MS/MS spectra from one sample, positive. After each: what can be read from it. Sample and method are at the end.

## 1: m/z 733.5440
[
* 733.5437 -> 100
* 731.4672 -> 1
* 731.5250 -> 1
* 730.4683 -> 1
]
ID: Best ion formula, uncertain: C38H78NaO11+. This ion alone may not settle the call. Retention 8.2 min.

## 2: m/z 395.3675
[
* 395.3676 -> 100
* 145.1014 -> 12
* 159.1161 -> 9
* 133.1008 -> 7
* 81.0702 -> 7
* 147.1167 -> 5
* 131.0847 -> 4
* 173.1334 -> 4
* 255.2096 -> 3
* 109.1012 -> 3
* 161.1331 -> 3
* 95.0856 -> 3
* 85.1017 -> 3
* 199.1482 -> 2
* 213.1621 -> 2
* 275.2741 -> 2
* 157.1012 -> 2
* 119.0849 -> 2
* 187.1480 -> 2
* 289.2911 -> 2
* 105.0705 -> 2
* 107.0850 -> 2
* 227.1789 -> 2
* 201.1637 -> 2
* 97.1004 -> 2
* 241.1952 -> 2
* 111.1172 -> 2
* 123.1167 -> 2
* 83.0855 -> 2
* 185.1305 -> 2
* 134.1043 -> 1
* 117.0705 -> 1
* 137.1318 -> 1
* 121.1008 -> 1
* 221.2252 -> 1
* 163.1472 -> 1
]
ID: Best ion formula, uncertain: C29H47+. Likely class: Steroids and steroid derivatives. Retention 8.2 min.
Fragment ions: 81.0702 C6H9+ | 83.0855 C6H11+ | 85.1017 C6H13+ | 95.0856 C7H11+ | 97.1004 C7H13+ | 105.0705 C8H9+ | 107.0850 C8H11+ | 109.1012 C8H13+ | 111.1172 C8H15+ | 117.0705 C9H9+ | 119.0849 C9H11+ | 121.1008 C9H13+ | 123.1167 C9H15+ | 131.0847 C10H11+ | 133.1008 C10H13+ | 137.1318 C10H17+ | 145.1014 C11H13+ | 147.1167 C11H15+ | 157.1012 C12H13+ | 159.1161 C12H15+ | 161.1331 C12H17+ | 163.1472 C12H19+ | 173.1334 C13H17+ | 187.1480 C14H19+ | 199.1482 C15H19+ | 201.1637 C15H21+ | 227.1789 C17H23+ | 241.1952 C18H25+ | 255.2096 C19H27+ | 275.2741 C20H35+ | 395.3676 C29H47+ (precursor)
Candidates, with the chance of each: Ikshusterol, CCC(CCC(C)C1CCC2C3C(O)C=C4CC(O)CCC4(C)C3CCC12C)C(C)C as [M+H-2H2O]+ 0.19 | Stigmast-4-ene-3,6-diol, CCC(CCC(C)C1CCC2C3CC(O)C4=CC(O)CCC4(C)C3CCC12C)C(C)C as [M+H-2H2O]+ 0.04 | CCC(CCC(C)C1CCC2C3C=CC4=CC=CCC4(C)C3CCC12C)C(C)C as [M+H]+ 0.04 | not listed 0.73

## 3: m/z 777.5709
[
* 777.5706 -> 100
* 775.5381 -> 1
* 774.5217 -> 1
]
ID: Best ion formula, uncertain: C40H82NaO12+. This ion alone may not settle the call. Retention 8.2 min.

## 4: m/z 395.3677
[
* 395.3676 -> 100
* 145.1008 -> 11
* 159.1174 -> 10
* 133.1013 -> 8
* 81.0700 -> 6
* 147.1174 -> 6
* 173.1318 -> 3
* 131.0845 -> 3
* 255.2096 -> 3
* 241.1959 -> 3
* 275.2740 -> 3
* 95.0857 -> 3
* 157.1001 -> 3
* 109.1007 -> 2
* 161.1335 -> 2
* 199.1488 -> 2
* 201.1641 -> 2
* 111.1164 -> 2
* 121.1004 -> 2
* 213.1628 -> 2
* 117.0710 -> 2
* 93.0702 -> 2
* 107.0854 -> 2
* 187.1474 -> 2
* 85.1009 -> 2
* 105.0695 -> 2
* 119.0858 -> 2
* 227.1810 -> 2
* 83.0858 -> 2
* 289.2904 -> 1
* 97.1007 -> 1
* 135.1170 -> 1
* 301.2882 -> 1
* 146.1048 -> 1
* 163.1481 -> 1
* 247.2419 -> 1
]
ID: Best ion formula, uncertain: C29H47+. Likely class: Steroids and steroid derivatives. Retention 8.2 min.
Fragment ions: 81.0700 C6H9+ | 83.0858 C6H11+ | 85.1009 C6H13+ | 93.0702 C7H9+ | 95.0857 C7H11+ | 97.1007 C7H13+ | 105.0695 C8H9+ | 107.0854 C8H11+ | 109.1007 C8H13+ | 111.1164 C8H15+ | 119.0858 C9H11+ | 121.1004 C9H13+ | 133.1013 C10H13+ | 135.1170 C10H15+ | 145.1008 C11H13+ | 147.1174 C11H15+ | 159.1174 C12H15+ | 161.1335 C12H17+ | 163.1481 C12H19+ | 173.1318 C13H17+ | 187.1474 C14H19+ | 199.1488 C15H19+ | 201.1641 C15H21+ | 241.1959 C18H25+ | 247.2419 C18H31+ | 275.2740 C20H35+ | 289.2904 C21H37+ | 301.2882 C22H37+ | 395.3676 C29H47+ (precursor)
Candidates, with the chance of each: Ikshusterol, CCC(CCC(C)C1CCC2C3C(O)C=C4CC(O)CCC4(C)C3CCC12C)C(C)C as [M+H-2H2O]+ 0.19 | Stigmast-4-ene-3,6-diol, CCC(CCC(C)C1CCC2C3CC(O)C4=CC(O)CCC4(C)C3CCC12C)C(C)C as [M+H-2H2O]+ 0.04 | CCC(CCC(C)C1CCC2C3C=CC4=CC=CCC4(C)C3CCC12C)C(C)C as [M+H]+ 0.04 | not listed 0.73

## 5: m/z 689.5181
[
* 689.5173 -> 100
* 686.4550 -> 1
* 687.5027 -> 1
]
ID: Best ion formula, uncertain: C36H74NaO10+. This ion alone may not settle the call. Retention 8.2 min.

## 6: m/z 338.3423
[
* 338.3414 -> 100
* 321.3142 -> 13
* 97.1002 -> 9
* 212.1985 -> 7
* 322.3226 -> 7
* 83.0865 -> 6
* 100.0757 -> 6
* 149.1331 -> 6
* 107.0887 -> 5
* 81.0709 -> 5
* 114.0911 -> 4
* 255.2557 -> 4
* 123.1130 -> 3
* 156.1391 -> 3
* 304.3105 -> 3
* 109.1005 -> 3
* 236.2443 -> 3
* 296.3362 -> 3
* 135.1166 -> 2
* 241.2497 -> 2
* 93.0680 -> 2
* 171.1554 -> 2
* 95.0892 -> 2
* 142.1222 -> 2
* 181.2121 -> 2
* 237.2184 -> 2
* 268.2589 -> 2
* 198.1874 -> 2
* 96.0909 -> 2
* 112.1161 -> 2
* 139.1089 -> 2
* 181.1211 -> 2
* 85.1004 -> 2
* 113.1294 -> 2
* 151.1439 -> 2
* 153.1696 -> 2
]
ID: Probably FA 22:1 amide, C22H43NO, as [M+H]+. Retention 8.3 min.

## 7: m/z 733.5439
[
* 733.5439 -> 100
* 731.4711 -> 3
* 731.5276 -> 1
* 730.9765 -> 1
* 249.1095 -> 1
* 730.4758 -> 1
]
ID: Best ion formula, uncertain: C38H78NaO11+. This ion alone may not settle the call. Retention 8.3 min.

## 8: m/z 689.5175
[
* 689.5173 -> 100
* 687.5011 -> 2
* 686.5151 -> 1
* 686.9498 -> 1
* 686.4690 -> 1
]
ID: The ion is C36H74NaO10+. This ion alone may not settle the call. Retention 8.3 min.

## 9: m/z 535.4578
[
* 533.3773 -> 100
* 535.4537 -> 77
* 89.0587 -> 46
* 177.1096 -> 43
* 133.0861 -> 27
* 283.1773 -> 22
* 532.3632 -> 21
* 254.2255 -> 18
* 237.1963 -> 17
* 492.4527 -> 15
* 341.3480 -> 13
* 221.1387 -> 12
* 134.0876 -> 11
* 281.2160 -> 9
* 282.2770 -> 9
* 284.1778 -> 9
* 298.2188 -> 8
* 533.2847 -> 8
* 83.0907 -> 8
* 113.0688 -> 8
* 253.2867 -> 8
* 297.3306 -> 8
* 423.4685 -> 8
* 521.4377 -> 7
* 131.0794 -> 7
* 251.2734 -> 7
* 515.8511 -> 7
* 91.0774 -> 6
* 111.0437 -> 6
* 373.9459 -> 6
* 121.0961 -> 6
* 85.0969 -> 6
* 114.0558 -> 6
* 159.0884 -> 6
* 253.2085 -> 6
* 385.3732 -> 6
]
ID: Neutral losses: HNCO to 492.4527. Small ions: 133.0861 C6H13O3+. Formula: undetermined. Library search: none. Retention 8.3 min.

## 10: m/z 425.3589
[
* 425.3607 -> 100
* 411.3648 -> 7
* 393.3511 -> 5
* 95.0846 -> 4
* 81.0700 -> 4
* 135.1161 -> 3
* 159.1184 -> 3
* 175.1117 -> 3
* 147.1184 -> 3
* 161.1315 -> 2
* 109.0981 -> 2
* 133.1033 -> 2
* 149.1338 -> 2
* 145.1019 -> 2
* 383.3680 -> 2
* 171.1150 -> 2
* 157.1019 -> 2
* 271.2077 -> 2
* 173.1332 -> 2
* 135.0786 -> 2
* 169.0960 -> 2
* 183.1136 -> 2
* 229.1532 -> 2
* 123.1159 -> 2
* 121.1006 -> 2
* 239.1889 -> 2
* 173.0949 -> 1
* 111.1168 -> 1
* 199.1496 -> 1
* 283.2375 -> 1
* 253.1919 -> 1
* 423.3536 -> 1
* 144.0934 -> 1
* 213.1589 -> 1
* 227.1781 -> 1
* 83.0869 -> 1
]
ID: Best ion formula, uncertain: C24H50NaO4+. This ion alone may not settle the call. Retention 8.4 min.

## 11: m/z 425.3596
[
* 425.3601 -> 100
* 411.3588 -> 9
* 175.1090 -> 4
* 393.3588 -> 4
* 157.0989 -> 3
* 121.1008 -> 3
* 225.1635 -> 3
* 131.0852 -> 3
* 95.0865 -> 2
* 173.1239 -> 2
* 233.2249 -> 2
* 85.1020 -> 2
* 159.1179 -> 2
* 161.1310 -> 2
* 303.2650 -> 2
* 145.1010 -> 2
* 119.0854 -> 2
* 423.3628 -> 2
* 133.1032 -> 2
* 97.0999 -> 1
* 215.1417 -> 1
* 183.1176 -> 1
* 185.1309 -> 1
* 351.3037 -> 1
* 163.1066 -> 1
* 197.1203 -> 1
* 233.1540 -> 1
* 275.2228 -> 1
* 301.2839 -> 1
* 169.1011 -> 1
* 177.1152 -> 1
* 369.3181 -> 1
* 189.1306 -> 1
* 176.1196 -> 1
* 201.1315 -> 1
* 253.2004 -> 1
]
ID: The ion is C24H50NaO4+. This ion alone may not settle the call. Retention 8.4 min.

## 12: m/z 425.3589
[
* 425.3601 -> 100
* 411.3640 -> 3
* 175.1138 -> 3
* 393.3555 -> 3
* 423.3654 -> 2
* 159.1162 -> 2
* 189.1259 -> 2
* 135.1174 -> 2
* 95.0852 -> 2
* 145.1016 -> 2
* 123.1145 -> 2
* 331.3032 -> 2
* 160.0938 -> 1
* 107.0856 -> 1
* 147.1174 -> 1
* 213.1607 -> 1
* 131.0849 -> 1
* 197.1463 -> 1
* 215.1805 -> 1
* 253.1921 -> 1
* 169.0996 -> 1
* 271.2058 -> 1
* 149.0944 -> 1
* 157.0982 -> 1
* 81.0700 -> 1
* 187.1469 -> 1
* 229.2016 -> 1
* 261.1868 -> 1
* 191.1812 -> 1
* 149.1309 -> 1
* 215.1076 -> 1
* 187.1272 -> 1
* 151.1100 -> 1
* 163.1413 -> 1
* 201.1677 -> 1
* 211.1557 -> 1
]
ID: Best ion formula, uncertain: C24H50NaO4+. This ion alone may not settle the call. Retention 8.4 min.

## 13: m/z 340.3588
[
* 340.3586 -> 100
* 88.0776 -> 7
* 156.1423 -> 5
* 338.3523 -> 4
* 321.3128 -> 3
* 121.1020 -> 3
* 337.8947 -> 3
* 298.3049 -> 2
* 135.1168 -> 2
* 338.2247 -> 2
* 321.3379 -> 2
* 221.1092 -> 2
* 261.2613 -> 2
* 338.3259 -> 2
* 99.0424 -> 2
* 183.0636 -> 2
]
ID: Best ion formula, uncertain: C22H46NO+. This scan alone may not settle the call. Retention 8.4 min.

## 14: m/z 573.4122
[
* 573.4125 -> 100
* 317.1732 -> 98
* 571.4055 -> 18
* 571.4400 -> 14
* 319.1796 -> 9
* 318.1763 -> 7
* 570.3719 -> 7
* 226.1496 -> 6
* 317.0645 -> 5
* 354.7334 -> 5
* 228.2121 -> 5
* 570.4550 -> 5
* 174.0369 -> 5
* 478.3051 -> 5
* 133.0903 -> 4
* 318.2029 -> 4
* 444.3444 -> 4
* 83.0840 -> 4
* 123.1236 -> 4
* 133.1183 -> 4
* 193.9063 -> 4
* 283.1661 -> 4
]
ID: Best ion formula, uncertain: C33H58NaO6+. Retention 8.5 min.
Fragment ions: 283.1661 C17H24NaO2+ | 317.1732 C17H26NaO4+ | 573.4125 C33H58NaO6+ (precursor)

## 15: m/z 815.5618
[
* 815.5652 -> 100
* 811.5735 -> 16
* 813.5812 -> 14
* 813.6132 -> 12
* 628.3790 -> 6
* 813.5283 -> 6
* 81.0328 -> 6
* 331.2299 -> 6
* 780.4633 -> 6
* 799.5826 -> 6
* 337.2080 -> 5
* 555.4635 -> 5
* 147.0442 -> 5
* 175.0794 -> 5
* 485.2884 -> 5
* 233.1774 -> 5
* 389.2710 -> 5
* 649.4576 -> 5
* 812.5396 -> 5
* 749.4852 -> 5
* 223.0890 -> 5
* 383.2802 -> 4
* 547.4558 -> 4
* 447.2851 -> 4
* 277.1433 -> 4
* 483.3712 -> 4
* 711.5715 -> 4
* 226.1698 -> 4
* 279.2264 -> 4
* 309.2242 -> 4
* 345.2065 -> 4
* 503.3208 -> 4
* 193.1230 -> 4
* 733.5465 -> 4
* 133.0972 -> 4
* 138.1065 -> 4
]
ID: Best ion formula, uncertain: C42H82NNaO10P+. What was isolated is the M+1 isotope of that ion. Retention 8.5 min.

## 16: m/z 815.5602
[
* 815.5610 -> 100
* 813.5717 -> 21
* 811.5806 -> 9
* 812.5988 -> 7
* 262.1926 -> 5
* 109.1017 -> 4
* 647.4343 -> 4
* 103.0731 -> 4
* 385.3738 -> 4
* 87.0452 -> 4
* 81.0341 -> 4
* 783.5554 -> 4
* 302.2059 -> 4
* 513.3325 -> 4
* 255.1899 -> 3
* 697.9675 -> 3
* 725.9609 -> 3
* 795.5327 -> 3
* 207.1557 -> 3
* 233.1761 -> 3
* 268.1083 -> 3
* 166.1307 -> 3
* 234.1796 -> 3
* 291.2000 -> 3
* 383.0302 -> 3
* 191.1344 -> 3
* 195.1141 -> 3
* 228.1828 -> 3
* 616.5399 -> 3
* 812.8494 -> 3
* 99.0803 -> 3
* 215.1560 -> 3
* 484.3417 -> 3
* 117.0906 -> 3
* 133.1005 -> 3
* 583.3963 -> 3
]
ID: Small ions: 133.1005 C10H13+, 109.1017 C8H13+, 81.0341 C5H5O+. Formula: undetermined. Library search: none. Retention 8.5 min.
